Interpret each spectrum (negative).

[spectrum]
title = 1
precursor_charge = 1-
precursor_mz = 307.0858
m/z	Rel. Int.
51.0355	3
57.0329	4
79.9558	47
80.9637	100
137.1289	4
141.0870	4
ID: The ion is C12H19O7S-. This scan alone may not settle the call. tR 178 s. Collision energy 60.

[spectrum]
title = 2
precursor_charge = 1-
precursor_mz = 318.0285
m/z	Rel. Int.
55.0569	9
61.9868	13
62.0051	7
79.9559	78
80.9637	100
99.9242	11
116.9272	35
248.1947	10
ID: Reads as inorganic or metal-containing ion. tR 180 s. Collision energy 60.

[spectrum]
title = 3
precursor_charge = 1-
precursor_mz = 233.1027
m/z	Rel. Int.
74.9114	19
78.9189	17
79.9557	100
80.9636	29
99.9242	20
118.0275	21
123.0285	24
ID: Reads as inorganic or metal-containing ion. tR 182 s. Collision energy 60.

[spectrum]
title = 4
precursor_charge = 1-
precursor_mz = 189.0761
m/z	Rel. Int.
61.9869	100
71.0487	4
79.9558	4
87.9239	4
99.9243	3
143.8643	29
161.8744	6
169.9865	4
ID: Reads as inorganic or metal-containing ion. tR 182 s. Collision energy 60.

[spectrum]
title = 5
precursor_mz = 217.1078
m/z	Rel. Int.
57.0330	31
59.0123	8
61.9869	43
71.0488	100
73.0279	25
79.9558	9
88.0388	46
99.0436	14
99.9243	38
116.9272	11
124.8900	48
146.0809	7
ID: Reads as inorganic or metal-containing ion. This scan alone may not settle the call. tR 186 s. Collision energy 60.

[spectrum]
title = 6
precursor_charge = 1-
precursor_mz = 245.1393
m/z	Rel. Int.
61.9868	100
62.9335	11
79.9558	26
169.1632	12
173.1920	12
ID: Best ion formula, uncertain: C12H21O5-. Some main peaks are unassigned, so the spectrum may be mixed. tR 191 s. Collision energy 60.

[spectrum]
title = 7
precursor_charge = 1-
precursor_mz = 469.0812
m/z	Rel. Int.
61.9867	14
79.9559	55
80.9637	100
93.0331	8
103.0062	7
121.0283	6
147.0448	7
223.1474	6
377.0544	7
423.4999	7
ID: Reads as inorganic or metal-containing ion. tR 195 s. Collision energy 60.

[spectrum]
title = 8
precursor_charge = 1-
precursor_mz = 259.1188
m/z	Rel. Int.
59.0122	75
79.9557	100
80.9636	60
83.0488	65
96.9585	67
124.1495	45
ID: Best ion formula, uncertain: C12H19O6-. This scan alone may not settle the call. Some main peaks are unassigned, so the spectrum may be mixed. tR 197 s. Collision energy 60.

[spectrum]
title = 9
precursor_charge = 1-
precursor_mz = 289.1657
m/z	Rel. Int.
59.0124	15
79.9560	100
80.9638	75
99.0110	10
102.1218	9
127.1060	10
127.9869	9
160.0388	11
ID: Best ion formula, uncertain: C14H25O6-. This scan alone may not settle the call. Some main peaks are unassigned, so the spectrum may be mixed. tR 201 s. Collision energy 60.

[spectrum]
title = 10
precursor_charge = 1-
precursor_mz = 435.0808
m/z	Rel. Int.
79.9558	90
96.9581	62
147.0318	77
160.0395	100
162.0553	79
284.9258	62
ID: Reads as inorganic or metal-containing ion. This scan alone may not settle the call. tR 201 s. Collision energy 60.

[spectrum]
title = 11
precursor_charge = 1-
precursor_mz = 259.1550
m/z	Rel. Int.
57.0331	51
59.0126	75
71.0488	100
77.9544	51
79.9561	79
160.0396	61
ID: The ion is C13H23O5-. Some main peaks are unassigned, so the spectrum may be mixed. tR 201 s. Collision energy 60.

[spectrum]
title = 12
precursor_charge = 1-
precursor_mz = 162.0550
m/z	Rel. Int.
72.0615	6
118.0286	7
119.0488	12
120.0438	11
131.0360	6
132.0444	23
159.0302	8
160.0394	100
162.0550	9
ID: Neutral losses: CH2O to 132.0444, HNCO to 119.0488. Fragments with one fitting formula: 131.0360 C5H7O4-. tR 205 s. Collision energy 60.

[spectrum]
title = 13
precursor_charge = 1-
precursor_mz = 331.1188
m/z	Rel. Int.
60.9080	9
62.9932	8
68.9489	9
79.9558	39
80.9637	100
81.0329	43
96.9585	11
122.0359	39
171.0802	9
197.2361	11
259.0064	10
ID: Best ion formula, uncertain: C18H19O6-. This ion alone may not settle the call. Some main peaks are unassigned, so the spectrum may be mixed. tR 205 s. Collision energy 60.

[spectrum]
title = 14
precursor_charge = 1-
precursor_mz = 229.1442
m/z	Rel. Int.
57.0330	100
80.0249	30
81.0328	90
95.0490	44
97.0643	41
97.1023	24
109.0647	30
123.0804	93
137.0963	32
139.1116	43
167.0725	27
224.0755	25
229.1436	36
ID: Best ion formula, uncertain: C12H21O4-. This scan alone may not settle the call. tR 208 s. Collision energy 60.

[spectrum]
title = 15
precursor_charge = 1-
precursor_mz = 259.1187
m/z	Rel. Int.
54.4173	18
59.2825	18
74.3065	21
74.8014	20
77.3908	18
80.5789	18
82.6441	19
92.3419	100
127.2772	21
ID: Best ion formula, uncertain: C12H19O6-. This scan alone may not settle the call. Some main peaks are unassigned, so the spectrum may be mixed. tR 212 s. Collision energy 60.

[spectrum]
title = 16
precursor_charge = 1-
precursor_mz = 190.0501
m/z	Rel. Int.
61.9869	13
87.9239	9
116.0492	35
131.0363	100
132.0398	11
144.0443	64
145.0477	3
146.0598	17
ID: The ion is C10H8NO3-. tR 216 s. Collision energy 60.

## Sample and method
Organism: Rattus norvegicus
Mass spectrometer: Thermo Q Exactive Orbitrap
Run details: dose: 0.07875 g/kg body weight; material: feces; treatment: Rhododendron molle extract; health: CCl4-induced liver fibrosis; time: 2 weeks; chromatography: Reversed phase; ACQUITY UPLC HSS T3 (100 x 2.1mm, 1.8um)
Title: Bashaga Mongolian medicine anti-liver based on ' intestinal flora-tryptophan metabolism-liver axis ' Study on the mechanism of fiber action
